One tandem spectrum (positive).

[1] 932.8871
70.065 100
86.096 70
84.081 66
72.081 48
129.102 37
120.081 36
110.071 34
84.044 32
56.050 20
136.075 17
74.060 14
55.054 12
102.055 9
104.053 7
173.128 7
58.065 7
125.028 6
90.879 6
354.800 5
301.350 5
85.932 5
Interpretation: Fragments with one fitting formula: 173.128 C8H17N2O2+, 136.075 C8H10NO+, 129.102 C6H13N2O+, 120.081 C8H10N+, 110.071 C5H8N3+, 102.055 C4H8NO2+, 86.096 C5H12N+, 84.081 C5H10N+, 84.044 C4H6NO+, 74.060 C3H8NO+, 72.081 C4H10N+, 70.065 C4H8N+, 58.065 C3H8N+, 56.050 C3H6N+, 55.054 C4H7+. Possible markers: 136.075 (tyrosine immonium), 120.081 (phenylalanine immonium), 110.071 (histidine immonium). Eluted at 5.3 min.

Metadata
Organism: Mus musculus
MS platform: Q Exactive
Study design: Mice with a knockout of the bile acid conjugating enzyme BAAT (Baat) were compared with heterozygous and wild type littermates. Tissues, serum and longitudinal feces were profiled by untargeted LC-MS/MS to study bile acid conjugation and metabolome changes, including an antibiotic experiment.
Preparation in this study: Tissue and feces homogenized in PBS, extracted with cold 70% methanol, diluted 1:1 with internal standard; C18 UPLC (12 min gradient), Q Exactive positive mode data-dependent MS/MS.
Material: cecum
Extract: 70% methanol
Dataset: BAAT knockout mouse metabolome
Tags: Mouse, bile acid, BAAT
Accession: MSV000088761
